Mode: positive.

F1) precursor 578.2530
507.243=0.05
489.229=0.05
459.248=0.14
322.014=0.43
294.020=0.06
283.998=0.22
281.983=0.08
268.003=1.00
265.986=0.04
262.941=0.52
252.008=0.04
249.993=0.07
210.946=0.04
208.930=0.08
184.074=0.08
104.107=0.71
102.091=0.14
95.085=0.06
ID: By mass alone: 104.107 C5H14NO+, 102.091 C5H12NO+, 95.085 C7H11+. Retention time: 1060 s.

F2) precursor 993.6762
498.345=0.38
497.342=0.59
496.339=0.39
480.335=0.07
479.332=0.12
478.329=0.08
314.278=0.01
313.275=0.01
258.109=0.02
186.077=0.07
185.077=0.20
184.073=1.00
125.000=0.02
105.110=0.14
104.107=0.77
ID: Ion formula probably C48H101N2O14P2+. What was isolated is the M+2 isotope of that ion. Estimated probability 0.70. Retention time: 1065 s.

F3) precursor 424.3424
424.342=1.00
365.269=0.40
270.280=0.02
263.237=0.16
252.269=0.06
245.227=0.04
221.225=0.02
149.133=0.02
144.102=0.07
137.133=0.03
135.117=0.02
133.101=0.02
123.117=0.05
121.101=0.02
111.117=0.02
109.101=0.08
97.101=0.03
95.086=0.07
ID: Ion formula probably C25H46NO4+. Class: Fatty Acyls. Estimated probability 0.69. Retention time: 1074 s.
Peaks:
424.342 = precursor
365.269 = C22H37O4+ loss of C3H9N
270.280 = C17H36NO+ loss of C8H10O3
263.237 = C18H31O+ loss of C7H15NO3
252.269 = C17H34N+ loss of C8H12O4
245.227 = C18H29+ loss of C7H17NO4
149.133 = C11H17+
144.102 = C7H14NO2+
137.133 = C10H17+
133.101 = C10H13+
123.117 = C9H15+
121.101 = C9H13+
111.117 = C8H15+
109.101 = C8H13+
97.101 = C7H13+
95.086 = C7H11+

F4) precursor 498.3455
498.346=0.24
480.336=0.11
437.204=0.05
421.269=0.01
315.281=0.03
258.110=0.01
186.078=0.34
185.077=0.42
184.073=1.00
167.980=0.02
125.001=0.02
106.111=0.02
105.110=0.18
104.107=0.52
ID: Ion formula probably C24H51NO7P+. What was isolated is the M+2 isotope of that ion. Estimated probability 0.62. Retention time: 1080 s.

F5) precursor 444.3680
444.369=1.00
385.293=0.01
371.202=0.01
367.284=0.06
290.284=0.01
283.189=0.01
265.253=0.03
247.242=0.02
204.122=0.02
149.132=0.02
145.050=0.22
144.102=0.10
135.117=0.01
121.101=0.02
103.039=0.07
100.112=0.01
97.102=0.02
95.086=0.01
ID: Tentatively the lipid CAR 18:0;O (C25H49NO5, [M+H]+). Estimated probability 0.68. Retention time: 1094 s.
Peaks:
444.369 = precursor
385.293 = C22H41O5+ loss of C3H9N
367.284 = C22H39O4+ loss of C3H11NO
265.253 = C18H33O+ loss of C7H17NO4
204.122 = C9H18NO4+
149.132 = C11H17+
145.050 = C6H9O4+
144.102 = C7H14NO2+
135.117 = C10H15+
121.101 = C9H13+
103.039 = C4H7O3+
100.112 = C6H14N+
97.102 = C7H13+
95.086 = C7H11+

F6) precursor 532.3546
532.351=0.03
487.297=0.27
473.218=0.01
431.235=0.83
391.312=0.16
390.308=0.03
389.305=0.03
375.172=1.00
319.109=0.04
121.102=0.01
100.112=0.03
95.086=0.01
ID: Mass differences fit C2H7N to 487.297. Ranked ion formulas (unconfirmed): C31H51NO4P+ (93% of fragment height). The first would be C31H50NO4P as [M+H]+. If C31H51NO4P+: peaks explained: 487.297 C29H44O4P+, 431.235 C25H36O4P+, 375.172 C21H28O4P+. Retention time: 1095 s.

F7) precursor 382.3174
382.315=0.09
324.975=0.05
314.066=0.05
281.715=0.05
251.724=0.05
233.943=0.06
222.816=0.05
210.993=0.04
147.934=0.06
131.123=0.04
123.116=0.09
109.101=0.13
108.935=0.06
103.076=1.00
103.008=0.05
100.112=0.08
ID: By mass alone: 123.116 C9H15+, 109.101 C8H13+, 103.076 C5H11O2+, 100.112 C6H14N+. Retention time: 1110 s.

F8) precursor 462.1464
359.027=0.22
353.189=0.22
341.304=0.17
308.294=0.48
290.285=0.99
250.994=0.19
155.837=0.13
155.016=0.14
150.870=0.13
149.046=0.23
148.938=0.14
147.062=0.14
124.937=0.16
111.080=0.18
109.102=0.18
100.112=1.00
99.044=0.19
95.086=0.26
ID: By mass alone: 109.102 C8H13+, 100.112 C6H14N+, 95.086 C7H11+. Retention time: 1118 s.

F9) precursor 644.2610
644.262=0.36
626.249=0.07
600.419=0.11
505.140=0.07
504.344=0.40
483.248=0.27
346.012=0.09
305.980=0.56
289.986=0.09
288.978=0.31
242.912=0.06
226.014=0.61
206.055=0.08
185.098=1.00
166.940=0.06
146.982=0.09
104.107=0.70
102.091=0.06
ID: By mass alone: 104.107 C5H14NO+, 102.091 C5H12NO+. Retention time: 1125 s.

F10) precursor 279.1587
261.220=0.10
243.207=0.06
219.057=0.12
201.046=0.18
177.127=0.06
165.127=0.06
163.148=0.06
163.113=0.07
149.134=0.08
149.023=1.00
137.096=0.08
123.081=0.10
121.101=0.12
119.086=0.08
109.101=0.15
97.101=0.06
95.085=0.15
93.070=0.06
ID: C16H23O4+; most likely C16H22O4 as [M+H]+. No structure assigned. Class: Benzene and substituted derivatives. Estimated probability 0.87. Retention time: 1126 s.
Peaks:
177.127 = C12H17O+ loss of C4H6O3
165.127 = C11H17O+ loss of C5H6O3
163.148 = C12H19+ loss of C4H4O4
163.113 = C11H15O+ loss of C5H8O3
149.023 = C8H5O3+ loss of C8H18O
137.096 = C9H13O+ loss of C7H10O3
123.081 = C8H11O+ loss of C8H12O3
121.101 = C9H13+ loss of C7H10O4
119.086 = C9H11+ loss of C7H12O4
109.101 = C8H13+ loss of C8H10O4
97.101 = C7H13+ loss of C9H10O4
95.085 = C7H11+ loss of C9H12O4
93.070 = C7H9+ loss of C9H14O4
Structure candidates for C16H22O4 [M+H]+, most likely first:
Dibutyl phthalate, CCCCOC(=O)c1ccccc1C(=O)OCCCC, p=0.09
Octyl hydrogen phthalate, CCCCCCCCOC(=O)c1ccccc1C(=O)O, p=0.04
Diisobutyl phthalate, CC(C)COC(=O)c1ccccc1C(=O)OCC(C)C, p=0.03
something else, p=0.84

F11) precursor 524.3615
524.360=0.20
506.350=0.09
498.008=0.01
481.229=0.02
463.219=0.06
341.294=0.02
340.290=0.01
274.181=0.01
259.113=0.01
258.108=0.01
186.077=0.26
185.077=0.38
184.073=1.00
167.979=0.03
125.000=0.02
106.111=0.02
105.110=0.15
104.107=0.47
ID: Ion formula probably C26H53NO7P+. Class: Glycerophospholipids. What was isolated is the M+2 isotope of that ion. Estimated probability 0.89. Retention time: 1130 s.

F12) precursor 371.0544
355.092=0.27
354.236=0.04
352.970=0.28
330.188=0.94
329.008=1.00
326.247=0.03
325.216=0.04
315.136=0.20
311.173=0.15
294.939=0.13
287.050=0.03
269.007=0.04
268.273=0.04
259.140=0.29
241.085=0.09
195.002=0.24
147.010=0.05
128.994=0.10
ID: Reads as metal adduct ion. A better scan would help confirm this. Estimated probability 0.76. Retention time: 1133 s.

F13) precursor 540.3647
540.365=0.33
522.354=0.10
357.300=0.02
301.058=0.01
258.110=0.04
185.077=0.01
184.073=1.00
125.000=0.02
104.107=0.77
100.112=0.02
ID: C26H55NO8P+; most likely C26H54NO8P as [M+H]+. No structure assigned. Class: Glycerophospholipids. Estimated probability 0.91. Retention time: 1134 s.
Peaks:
540.365 = precursor
522.354 = C26H53NO7P+ loss of H2O
184.073 = C5H15NO4P+
104.107 = C5H14NO+

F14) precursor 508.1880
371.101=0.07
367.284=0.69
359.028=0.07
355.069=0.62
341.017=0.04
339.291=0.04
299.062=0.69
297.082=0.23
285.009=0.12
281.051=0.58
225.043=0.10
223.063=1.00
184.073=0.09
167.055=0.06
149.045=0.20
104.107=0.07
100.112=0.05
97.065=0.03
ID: By mass alone: 149.045 C5H9O5+, 104.107 C5H14NO+. Retention time: 1144 s.

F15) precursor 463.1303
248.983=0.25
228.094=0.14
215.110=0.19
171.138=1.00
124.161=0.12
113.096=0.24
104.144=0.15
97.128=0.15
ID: By mass alone: 171.138 C10H19O2+, 113.096 C7H13O+. Retention time: 1152 s.

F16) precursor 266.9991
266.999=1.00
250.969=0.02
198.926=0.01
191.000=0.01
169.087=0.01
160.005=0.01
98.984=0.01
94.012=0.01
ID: Reads as inorganic or metal-containing ion. Estimated probability 0.80. Retention time: 1159 s.

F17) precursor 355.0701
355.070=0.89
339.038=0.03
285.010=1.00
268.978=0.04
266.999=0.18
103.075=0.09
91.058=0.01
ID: Reads as siloxane background ion. Estimated probability 0.95. Retention time: 1167 s.

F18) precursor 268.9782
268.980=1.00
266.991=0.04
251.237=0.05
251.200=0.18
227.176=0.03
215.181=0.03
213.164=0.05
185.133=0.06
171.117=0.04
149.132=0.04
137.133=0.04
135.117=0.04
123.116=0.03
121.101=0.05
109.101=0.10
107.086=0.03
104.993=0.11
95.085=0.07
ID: Unknown. Retention time: 1182 s.

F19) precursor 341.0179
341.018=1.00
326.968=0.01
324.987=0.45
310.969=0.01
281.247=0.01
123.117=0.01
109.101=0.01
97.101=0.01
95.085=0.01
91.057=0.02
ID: Ranked ion formulas (unconfirmed): C10H15O9P2+ (72% of fragment height). Retention time: 1193 s.

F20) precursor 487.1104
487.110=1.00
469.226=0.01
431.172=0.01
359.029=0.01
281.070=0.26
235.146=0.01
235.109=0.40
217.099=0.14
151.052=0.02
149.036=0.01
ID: Ranked ion formulas (unconfirmed): C24H20N2NaO8+ (92% of fragment height). Retention time: 1194 s.

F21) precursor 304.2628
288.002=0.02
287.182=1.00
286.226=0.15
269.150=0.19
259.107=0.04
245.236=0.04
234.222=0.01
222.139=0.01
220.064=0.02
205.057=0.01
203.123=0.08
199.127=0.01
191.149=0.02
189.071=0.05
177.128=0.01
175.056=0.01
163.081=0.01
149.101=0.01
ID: The ion is C20H34NO+. A better scan would help confirm this. Some main peaks are unassigned, so the spectrum may be mixed. Retention time: 1202 s.

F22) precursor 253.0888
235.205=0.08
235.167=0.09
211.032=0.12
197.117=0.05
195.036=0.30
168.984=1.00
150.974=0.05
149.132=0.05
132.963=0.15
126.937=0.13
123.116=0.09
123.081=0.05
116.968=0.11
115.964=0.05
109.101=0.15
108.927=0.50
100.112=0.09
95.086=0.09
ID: By mass alone: 149.132 C11H17+, 123.116 C9H15+, 109.101 C8H13+, 95.086 C7H11+. Retention time: 1205 s.

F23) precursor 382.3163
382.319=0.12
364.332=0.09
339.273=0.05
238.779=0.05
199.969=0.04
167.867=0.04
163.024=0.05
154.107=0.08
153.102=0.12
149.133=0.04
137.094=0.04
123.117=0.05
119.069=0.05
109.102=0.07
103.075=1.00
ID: By mass alone: 109.102 C8H13+, 103.075 C5H11O2+. Retention time: 1206 s.

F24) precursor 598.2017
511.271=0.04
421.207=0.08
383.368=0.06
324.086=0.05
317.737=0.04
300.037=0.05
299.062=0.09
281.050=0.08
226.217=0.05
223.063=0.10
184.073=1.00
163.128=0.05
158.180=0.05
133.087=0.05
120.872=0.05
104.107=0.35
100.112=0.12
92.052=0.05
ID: By mass alone: 104.107 C5H14NO+, 100.112 C6H14N+. Retention time: 1216 s.

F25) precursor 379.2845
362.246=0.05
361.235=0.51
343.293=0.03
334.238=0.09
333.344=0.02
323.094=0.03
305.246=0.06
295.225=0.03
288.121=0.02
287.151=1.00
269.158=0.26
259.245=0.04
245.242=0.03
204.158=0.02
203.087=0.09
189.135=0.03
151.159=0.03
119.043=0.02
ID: The ion is C23H39O4+. A better scan would help confirm this. Some main peaks are unassigned, so the spectrum may be mixed. Retention time: 1226 s.

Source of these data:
Organism: Mus musculus
Instrument: LTQ Orbitrap Velos Pro
This injection: material: lung; method: lipidomics LC-MS/MS positive mode, LTQ Orbitrap Velos Pro; time: 2 days
Study: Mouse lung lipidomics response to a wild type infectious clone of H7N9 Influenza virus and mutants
Keywords: omics, lipidomics, H7N9
Accession: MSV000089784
